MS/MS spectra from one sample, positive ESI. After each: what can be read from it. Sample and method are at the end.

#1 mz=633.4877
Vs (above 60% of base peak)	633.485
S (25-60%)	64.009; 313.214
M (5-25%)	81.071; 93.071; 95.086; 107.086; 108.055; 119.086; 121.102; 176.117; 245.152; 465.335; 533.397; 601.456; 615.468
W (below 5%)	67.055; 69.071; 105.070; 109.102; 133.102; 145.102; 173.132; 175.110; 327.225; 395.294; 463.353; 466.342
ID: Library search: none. Formula: undetermined. Fragments with one fitting formula: 173.132 C13H17+, 145.102 C11H13+, 119.086 C9H11+, 109.102 C8H13+, 107.086 C8H11+. It comes off at 495 s.

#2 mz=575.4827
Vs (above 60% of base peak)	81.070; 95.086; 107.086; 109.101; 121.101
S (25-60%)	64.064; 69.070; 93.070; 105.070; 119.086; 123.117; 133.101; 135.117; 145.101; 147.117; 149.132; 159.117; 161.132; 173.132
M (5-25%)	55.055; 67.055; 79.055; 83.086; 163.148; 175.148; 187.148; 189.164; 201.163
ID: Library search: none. Formula: undetermined. Fragments with one fitting formula: 173.132 C13H17+, 163.148 C12H19+, 161.132 C12H17+, 159.117 C12H15+, 149.132 C11H17+, 147.117 C11H15+, 145.101 C11H13+, 123.117 C9H15+, 119.086 C9H11+, 109.101 C8H13+, 107.086 C8H11+, 105.070 C8H9+, 95.086 C7H11+, 93.070 C7H9+, 81.070 C6H9+. It comes off at 495 s.

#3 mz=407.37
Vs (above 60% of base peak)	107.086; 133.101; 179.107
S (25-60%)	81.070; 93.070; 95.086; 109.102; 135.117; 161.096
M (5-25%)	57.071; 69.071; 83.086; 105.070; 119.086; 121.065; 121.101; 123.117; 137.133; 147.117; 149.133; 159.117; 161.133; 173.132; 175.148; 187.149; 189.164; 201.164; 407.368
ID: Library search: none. Formula: undetermined. Fragments with one fitting formula: 173.132 C13H17+, 161.133 C12H17+, 159.117 C12H15+, 149.133 C11H17+, 147.117 C11H15+, 137.133 C10H17+, 123.117 C9H15+, 121.065 C8H9O+, 119.086 C9H11+, 109.102 C8H13+, 107.086 C8H11+, 105.070 C8H9+, 95.086 C7H11+, 93.070 C7H9+. It comes off at 496 s.

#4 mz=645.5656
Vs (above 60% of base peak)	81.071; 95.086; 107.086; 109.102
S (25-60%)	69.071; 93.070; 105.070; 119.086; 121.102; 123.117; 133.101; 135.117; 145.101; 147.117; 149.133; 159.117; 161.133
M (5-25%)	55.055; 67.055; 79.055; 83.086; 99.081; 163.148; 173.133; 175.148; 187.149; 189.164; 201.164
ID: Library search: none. Formula: undetermined. Fragments with one fitting formula: 173.133 C13H17+, 163.148 C12H19+, 161.133 C12H17+, 159.117 C12H15+, 149.133 C11H17+, 147.117 C11H15+, 145.101 C11H13+, 123.117 C9H15+, 119.086 C9H11+, 109.102 C8H13+, 107.086 C8H11+, 105.070 C8H9+, 95.086 C7H11+, 93.070 C7H9+. It comes off at 496 s.

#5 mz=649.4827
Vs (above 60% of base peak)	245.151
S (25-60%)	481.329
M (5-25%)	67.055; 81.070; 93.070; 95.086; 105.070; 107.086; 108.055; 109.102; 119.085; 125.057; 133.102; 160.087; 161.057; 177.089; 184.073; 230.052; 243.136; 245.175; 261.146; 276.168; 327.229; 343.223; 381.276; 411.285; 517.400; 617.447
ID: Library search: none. Formula: undetermined. Fragments with one fitting formula: 119.085 C9H11+, 109.102 C8H13+, 107.086 C8H11+, 105.070 C8H9+, 95.086 C7H11+, 93.070 C7H9+, 81.070 C6H9+, 67.055 C5H7+. It comes off at 496 s.

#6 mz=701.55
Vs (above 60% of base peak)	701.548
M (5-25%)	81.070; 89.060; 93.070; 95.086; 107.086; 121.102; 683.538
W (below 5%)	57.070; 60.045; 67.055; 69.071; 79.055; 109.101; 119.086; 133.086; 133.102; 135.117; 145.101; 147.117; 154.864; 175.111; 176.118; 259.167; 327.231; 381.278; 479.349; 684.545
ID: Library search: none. Formula: undetermined. Fragments with one fitting formula: 147.117 C11H15+, 119.086 C9H11+, 109.101 C8H13+, 107.086 C8H11+, 95.086 C7H11+, 93.070 C7H9+, 89.060 C4H9O2+, 79.055 C6H7+. Commonly read as 89.060 (polyethylene glycol unit), though other structures fit. It comes off at 496 s.

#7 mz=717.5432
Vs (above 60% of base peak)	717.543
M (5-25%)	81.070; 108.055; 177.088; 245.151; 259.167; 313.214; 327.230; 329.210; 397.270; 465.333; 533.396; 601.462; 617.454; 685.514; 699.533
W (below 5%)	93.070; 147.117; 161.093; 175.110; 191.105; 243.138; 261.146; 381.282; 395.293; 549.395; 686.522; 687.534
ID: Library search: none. Formula: undetermined. Fragments with one fitting formula: 147.117 C11H15+, 93.070 C7H9+. It comes off at 496 s.

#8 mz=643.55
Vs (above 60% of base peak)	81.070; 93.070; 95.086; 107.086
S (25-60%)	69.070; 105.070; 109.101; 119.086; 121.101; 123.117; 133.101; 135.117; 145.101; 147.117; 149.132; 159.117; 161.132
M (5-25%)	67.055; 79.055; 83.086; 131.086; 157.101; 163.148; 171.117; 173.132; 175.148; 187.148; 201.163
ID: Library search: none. Formula: undetermined. Fragments with one fitting formula: 173.132 C13H17+, 171.117 C13H15+, 163.148 C12H19+, 161.132 C12H17+, 159.117 C12H15+, 149.132 C11H17+, 147.117 C11H15+, 145.101 C11H13+, 131.086 C10H11+, 123.117 C9H15+, 119.086 C9H11+, 109.101 C8H13+, 107.086 C8H11+, 105.070 C8H9+, 95.086 C7H11+, 93.070 C7H9+, 83.086 C6H11+, 81.070 C6H9+, 79.055 C6H7+. It comes off at 497 s.

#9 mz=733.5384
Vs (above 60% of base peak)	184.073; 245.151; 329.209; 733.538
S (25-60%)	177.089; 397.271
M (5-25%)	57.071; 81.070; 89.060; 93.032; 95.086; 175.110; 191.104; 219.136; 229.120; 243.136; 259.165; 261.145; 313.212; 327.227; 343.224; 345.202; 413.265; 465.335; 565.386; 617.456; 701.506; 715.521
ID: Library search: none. Formula: undetermined. Fragments with one fitting formula: 95.086 C7H11+, 89.060 C4H9O2+, 81.070 C6H9+. It comes off at 497 s.

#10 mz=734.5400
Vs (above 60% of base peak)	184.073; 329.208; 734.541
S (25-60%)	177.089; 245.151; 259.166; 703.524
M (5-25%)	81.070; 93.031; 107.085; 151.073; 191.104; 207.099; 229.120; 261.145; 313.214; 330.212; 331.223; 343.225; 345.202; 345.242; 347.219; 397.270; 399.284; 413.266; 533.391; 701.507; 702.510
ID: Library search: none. Formula: undetermined. Fragments with one fitting formula: 107.085 C8H11+, 81.070 C6H9+. It comes off at 497 s.

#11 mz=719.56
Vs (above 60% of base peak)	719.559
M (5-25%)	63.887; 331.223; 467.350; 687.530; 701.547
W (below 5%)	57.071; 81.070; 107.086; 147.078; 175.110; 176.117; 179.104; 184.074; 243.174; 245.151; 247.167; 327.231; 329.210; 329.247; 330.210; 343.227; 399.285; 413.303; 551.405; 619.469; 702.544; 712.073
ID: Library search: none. Formula: undetermined. Fragments with one fitting formula: 107.086 C8H11+, 81.070 C6H9+. It comes off at 498 s.

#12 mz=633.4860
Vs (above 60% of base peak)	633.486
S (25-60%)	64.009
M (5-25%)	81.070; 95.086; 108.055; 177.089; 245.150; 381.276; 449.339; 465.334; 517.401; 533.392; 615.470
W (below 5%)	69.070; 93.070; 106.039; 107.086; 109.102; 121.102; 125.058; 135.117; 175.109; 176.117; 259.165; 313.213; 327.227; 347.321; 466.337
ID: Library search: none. Formula: undetermined. Fragments with one fitting formula: 109.102 C8H13+, 107.086 C8H11+, 95.086 C7H11+, 81.070 C6H9+. It comes off at 498 s.

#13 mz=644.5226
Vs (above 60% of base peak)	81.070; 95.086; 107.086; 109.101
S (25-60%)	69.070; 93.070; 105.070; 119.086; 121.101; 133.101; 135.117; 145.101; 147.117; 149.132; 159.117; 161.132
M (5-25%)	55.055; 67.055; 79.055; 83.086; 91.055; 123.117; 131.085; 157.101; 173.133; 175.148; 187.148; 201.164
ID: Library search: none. Formula: undetermined. Fragments with one fitting formula: 173.133 C13H17+, 161.132 C12H17+, 159.117 C12H15+, 157.101 C12H13+, 149.132 C11H17+, 147.117 C11H15+, 145.101 C11H13+, 131.085 C10H11+, 123.117 C9H15+, 119.086 C9H11+, 109.101 C8H13+, 107.086 C8H11+, 105.070 C8H9+, 95.086 C7H11+, 93.070 C7H9+, 91.055 C7H7+, 83.086 C6H11+, 81.070 C6H9+. It comes off at 499 s.

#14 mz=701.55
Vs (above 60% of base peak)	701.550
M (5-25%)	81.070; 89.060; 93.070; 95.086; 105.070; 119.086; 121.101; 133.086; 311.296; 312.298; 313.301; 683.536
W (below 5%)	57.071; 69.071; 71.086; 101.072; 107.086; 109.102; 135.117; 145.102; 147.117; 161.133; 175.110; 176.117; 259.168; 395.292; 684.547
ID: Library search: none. Formula: undetermined. Fragments with one fitting formula: 161.133 C12H17+, 147.117 C11H15+, 145.102 C11H13+, 119.086 C9H11+, 109.102 C8H13+, 107.086 C8H11+, 105.070 C8H9+, 95.086 C7H11+, 93.070 C7H9+, 89.060 C4H9O2+. Commonly read as 89.060 (polyethylene glycol unit), though other structures fit. It comes off at 499 s.

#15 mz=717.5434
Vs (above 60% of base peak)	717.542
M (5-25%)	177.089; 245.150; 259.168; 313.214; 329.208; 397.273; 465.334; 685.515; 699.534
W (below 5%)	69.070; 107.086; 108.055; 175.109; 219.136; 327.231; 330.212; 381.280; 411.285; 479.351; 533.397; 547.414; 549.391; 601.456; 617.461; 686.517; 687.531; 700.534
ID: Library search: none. Formula: undetermined. It comes off at 500 s.

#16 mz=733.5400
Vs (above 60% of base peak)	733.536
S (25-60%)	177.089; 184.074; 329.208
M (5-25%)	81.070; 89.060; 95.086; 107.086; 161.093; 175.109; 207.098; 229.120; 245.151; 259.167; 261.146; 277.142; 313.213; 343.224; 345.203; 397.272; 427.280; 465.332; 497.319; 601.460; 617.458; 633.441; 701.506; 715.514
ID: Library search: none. Formula: undetermined. Fragments with one fitting formula: 107.086 C8H11+, 95.086 C7H11+, 89.060 C4H9O2+, 81.070 C6H9+. Commonly read as 89.060 (polyethylene glycol unit), though other structures fit. It comes off at 500 s.

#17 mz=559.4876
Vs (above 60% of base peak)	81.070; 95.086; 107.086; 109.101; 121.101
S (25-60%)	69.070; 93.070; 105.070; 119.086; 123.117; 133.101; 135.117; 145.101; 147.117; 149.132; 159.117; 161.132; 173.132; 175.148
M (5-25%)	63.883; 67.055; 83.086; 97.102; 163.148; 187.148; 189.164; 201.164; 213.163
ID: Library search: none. Formula: undetermined. Fragments with one fitting formula: 173.132 C13H17+, 163.148 C12H19+, 161.132 C12H17+, 159.117 C12H15+, 149.132 C11H17+, 147.117 C11H15+, 145.101 C11H13+, 123.117 C9H15+, 119.086 C9H11+, 109.101 C8H13+, 107.086 C8H11+, 105.070 C8H9+, 97.102 C7H13+, 95.086 C7H11+, 93.070 C7H9+, 83.086 C6H11+, 81.070 C6H9+. It comes off at 501 s.

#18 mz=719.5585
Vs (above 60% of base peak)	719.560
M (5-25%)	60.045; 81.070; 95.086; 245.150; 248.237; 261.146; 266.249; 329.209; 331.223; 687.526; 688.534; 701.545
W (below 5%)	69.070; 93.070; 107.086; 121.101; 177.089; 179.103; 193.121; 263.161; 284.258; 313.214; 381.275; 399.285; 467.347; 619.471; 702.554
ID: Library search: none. Formula: undetermined. Fragments with one fitting formula: 95.086 C7H11+, 93.070 C7H9+. It comes off at 501 s.

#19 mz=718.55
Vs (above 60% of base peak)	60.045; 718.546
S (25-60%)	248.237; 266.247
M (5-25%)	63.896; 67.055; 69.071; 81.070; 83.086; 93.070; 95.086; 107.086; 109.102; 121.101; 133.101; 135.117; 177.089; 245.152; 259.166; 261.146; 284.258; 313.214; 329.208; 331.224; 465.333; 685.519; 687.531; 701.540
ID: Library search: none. Formula: undetermined. Fragments with one fitting formula: 109.102 C8H13+, 107.086 C8H11+, 95.086 C7H11+, 93.070 C7H9+, 83.086 C6H11+, 81.070 C6H9+. It comes off at 502 s.

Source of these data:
Organism: Euphorbiaceae
Acquired on: Q-Exactive Plus
Study design: A collection of crude ethyl acetate extracts from New Caledonian Euphorbiaceae plant species, profiled by untargeted LC-MS/MS for natural product discovery and molecular networking. Each run is a different plant sample, so there is no designed comparison between conditions.
Preparation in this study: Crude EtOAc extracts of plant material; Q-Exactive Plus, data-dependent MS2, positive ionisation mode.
Method: Q-Exactive Plus, ddMS2, positive mode
Setting: New Caledonia
Extract: ethyl acetate
Material: plant crude extract
Data set: New Caledonian Euphorbiaceae part1
Tags: euphorbiaceae, new-caledonia
